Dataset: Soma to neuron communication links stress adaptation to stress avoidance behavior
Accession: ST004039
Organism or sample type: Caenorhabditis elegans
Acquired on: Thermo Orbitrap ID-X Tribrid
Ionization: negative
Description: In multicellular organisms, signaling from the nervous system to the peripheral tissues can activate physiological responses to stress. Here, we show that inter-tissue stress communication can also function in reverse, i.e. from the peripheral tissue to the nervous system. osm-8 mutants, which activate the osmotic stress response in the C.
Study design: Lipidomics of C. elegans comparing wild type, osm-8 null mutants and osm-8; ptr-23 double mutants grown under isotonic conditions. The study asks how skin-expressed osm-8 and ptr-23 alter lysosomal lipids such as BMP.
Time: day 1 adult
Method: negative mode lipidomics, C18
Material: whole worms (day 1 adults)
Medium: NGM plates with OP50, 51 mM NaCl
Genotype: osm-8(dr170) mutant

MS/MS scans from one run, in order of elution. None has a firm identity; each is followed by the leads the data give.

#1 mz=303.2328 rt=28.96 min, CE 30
303.231[25.3%] C20H31O2- (precursor)
185.083[23.7%]
59.014[100.0%] C2H3O2-
57.040[18.7%]
Call: Best ion formula, uncertain: C20H31O2-. A better scan would help confirm this. Confidence 0.88. The spectrum may be mixed.

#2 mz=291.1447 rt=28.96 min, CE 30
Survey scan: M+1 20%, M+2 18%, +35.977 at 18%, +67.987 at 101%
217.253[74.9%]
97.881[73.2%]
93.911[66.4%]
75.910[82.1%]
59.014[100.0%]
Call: Ion formula C13H23O7-; adduct and structure open. Another ion of the same compound would help confirm this. Some main peaks are unassigned, so the spectrum may be mixed.

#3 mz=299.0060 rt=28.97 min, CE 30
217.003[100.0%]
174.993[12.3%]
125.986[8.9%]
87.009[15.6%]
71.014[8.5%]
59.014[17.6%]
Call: No formula scored well. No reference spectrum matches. The spectrum may be mixed.

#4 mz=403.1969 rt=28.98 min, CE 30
299.670[23.2%]
278.359[25.0%]
230.569[27.0%]
129.746[27.1%]
113.061[33.5%] C6H9O2-
59.014[100.0%] C2H3O2-
50.143[23.3%]
Call: Best ion formula, uncertain: C19H31O9-. Confidence 0.85. The spectrum may be mixed.

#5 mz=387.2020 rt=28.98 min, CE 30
387.201[24.8%] C19H31O8- (precursor)
366.349[20.8%]
197.114[20.0%]
143.072[21.4%] C7H11O3-
141.017[55.1%]
59.014[100.0%] C2H3O2-
Call: Best ion formula, uncertain: C19H31O8-. Confidence 0.71. The spectrum may be mixed.

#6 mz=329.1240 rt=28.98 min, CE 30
265.959[18.2%]
198.253[18.2%]
165.202[16.3%]
143.071[32.0%] C7H11O3-
87.009[17.0%] C3H3O3-
59.014[100.0%] C2H3O2-
Call: Best ion formula, uncertain: C15H21O8-. A better scan would help confirm this. Confidence 0.90. The spectrum may be mixed.

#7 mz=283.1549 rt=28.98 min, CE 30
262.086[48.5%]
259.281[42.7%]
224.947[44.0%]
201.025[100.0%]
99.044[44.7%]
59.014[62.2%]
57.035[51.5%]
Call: Best ion formula, uncertain: C15H23O5-. A better scan would help confirm this. The spectrum may be mixed.

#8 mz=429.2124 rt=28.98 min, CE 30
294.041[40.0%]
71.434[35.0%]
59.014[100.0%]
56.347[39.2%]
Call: Best ion formula, uncertain: C21H33O9-. A better scan would help confirm this. Some main peaks are unassigned, so the spectrum may be mixed. The spectrum may be mixed.

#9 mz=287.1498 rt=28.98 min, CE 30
265.624[14.1%]
105.048[14.8%]
59.014[100.0%] C2H3O2-
Call: Ion C14H23O6-, likely [M-H]- of C14H24O6; structure open. A better scan would help confirm this. Confidence 0.73. The spectrum may be mixed.

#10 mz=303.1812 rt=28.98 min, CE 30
102.077[16.9%]
87.009[32.5%] C3H3O3-
59.014[100.0%] C2H3O2-
Call: Best ion formula, uncertain: C15H27O6-. Confidence 0.78. The spectrum may be mixed.

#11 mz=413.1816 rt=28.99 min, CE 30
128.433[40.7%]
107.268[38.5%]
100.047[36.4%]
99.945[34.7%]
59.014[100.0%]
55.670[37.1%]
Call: Best ion formula, uncertain: C20H29O9-. Another ion of the same compound would help confirm this. Some main peaks are unassigned, so the spectrum may be mixed. The spectrum may be mixed.

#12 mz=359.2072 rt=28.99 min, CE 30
276.936[18.9%]
86.392[16.4%]
59.014[100.0%] C2H3O2-
Call: Ion formula C18H31O7-; adduct and structure open. A better scan would help confirm this. Confidence 0.92. The spectrum may be mixed.

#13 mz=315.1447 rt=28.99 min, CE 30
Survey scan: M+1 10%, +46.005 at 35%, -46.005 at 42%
315.145[20.4%] C15H23O7- (precursor)
297.244[2.5%]
255.233[8.4%]
255.197[3.4%]
255.124[5.7%] C13H19O5- (loss of C2H4O2)
255.088[2.3%]
239.092[3.1%]
233.000[3.1%]
217.004[4.5%]
155.071[4.3%] C8H11O3-
145.051[2.5%]
143.071[6.5%] C7H11O3-
139.077[2.3%]
137.061[2.7%]
129.056[3.3%]
127.040[5.7%] C6H7O3-
113.061[6.2%] C6H9O2-
111.045[2.3%]
101.024[2.3%]
99.045[5.1%] C5H7O2-
97.066[6.5%] C6H9O-
89.025[4.4%] C3H5O3-
87.045[5.3%] C4H7O2-
87.009[21.2%] C3H3O3-
73.029[6.1%] C3H5O2-
61.988[2.5%]
59.014[100.0%] C2H3O2-
57.034[5.5%] C3H5O-
Call: Best ion formula, uncertain: C15H23O7-. Confidence 0.69.

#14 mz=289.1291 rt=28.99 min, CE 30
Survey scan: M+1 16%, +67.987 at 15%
289.131[30.0%] C13H21O7- (precursor)
220.467[20.5%]
110.468[21.4%]
102.887[16.0%]
101.497[16.4%]
59.014[100.0%] C2H3O2-
52.660[15.9%]
Call: Ion formula C13H21O7-; adduct and structure open. A better scan would help confirm this. Confidence 0.97.

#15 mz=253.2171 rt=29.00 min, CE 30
253.217[100.0%] C16H29O2- (precursor)
209.155[32.4%] C13H21O2- (loss of C3H8)
157.850[10.6%]
57.085[12.0%]
Call: Ion C16H29O2-, likely [M-H]- of C16H30O2; structure open. Confidence 0.75. The spectrum may be mixed.

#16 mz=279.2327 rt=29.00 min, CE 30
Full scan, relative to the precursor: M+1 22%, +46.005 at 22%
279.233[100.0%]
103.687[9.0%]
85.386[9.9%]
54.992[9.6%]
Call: Ion formula C18H31O2-; adduct and structure open. A better scan would help confirm this.

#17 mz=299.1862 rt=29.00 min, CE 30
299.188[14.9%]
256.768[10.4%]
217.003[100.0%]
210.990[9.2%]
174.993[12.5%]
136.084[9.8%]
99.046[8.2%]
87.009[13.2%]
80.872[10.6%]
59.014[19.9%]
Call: Best ion formula, uncertain: C16H27O5-. Another ion of the same compound would help confirm this. Some main peaks are unassigned, so the spectrum may be mixed. The spectrum may be mixed.

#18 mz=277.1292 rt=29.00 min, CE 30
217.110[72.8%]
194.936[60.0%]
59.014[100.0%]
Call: Ion formula C12H21O7-; adduct and structure open. A better scan would help confirm this. The spectrum may be mixed.

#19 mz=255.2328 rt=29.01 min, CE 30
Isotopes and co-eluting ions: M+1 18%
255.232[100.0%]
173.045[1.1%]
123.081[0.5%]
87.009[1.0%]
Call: Best ion formula, uncertain: C16H31O2-. A better scan would help confirm this.
